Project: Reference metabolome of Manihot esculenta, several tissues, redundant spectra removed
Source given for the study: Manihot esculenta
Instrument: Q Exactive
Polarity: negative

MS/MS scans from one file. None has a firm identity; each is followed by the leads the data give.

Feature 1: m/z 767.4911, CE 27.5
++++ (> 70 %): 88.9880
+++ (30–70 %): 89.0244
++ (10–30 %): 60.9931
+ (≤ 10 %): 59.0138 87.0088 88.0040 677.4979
Fragments with one fitting formula: 89.0244 C3H5O3-, 87.0088 C3H3O3-. Often a marker: 89.0244 (lactate); isomers are possible.

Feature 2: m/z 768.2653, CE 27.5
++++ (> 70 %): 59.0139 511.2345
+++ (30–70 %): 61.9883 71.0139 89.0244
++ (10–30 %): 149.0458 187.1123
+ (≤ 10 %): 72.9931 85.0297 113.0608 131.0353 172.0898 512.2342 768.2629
Fragments with one fitting formula: 89.0244 C3H5O3-, 85.0297 C4H5O2-, 72.9931 C2HO3-, 71.0139 C3H3O2-, 59.0139 C2H3O2-. Often a marker: 89.0244 (lactate); isomers are possible.

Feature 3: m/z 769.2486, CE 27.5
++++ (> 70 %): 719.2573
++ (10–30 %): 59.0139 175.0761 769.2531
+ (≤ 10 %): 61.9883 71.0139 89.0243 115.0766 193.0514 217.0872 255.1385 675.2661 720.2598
Fragments with one fitting formula: 115.0766 C6H11O2-, 89.0243 C3H5O3-, 71.0139 C3H3O2-, 59.0139 C2H3O2-.

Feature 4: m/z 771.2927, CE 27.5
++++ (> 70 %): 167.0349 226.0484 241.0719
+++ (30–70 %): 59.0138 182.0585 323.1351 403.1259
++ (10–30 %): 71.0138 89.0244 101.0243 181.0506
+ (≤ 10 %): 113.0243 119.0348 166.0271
Fragments with one fitting formula: 119.0348 C4H7O4-, 113.0243 C5H5O3-, 101.0243 C4H5O3-, 89.0244 C3H5O3-, 71.0138 C3H3O2-, 59.0138 C2H3O2-. Often a marker: 89.0244 (lactate); isomers are possible.

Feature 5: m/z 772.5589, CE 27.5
++++ (> 70 %): 59.0139 [C2H3O2-] 712.5380 [C40H74NO9- (loss of C2H4O2)]
+++ (30–70 %): 71.0139 [C3H3O2-] 89.0245 [C3H5O3-]
++ (10–30 %): 101.0244 [C4H5O3-] 113.0246 [C5H5O3-] 119.0351 [C4H7O4-] 225.2228 [C15H29O-] 532.4744 [C34H62NO3-] 550.4831 [C34H64NO4-] 713.5402
+ (≤ 10 %): 85.0295 [C4H5O2-] 179.0565 [C6H11O6-] 278.2501
A weak lead: HexCer 34:2;O3, C40H75NO9, [M+CH3COO]-. Estimated probability 0.93.

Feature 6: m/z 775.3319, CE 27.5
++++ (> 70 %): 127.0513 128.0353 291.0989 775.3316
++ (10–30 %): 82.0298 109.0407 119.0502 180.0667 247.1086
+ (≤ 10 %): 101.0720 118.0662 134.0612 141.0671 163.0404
Fragments with one fitting formula: 141.0671 C6H9N2O2-, 128.0353 C5H6NO3-, 127.0513 C5H7N2O2-, 118.0662 C8H8N-, 109.0407 C5H5N2O-, 101.0720 C4H9N2O-, 82.0298 C4H4NO-.

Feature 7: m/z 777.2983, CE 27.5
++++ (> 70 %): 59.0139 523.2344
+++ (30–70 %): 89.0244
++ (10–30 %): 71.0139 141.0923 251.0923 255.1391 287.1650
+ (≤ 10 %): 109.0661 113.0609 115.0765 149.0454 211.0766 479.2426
Fragments with one fitting formula: 149.0454 C5H9O5-, 141.0923 C8H13O2-, 115.0765 C6H11O2-, 113.0609 C6H9O2-, 109.0661 C7H9O-, 89.0244 C3H5O3-, 71.0139 C3H3O2-, 59.0139 C2H3O2-. Often a marker: 89.0244 (lactate); isomers are possible.

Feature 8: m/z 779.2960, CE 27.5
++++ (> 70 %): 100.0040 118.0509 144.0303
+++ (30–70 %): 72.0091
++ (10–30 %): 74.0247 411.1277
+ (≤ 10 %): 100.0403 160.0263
Fragments with one fitting formula: 144.0303 C5H6NO4-, 118.0509 C4H8NO3-, 100.0403 C4H6NO2-, 100.0040 C3H2NO3-, 74.0247 C2H4NO2-, 72.0091 C2H2NO2-. Often a marker: 74.0247 (glycinate); isomers are possible.
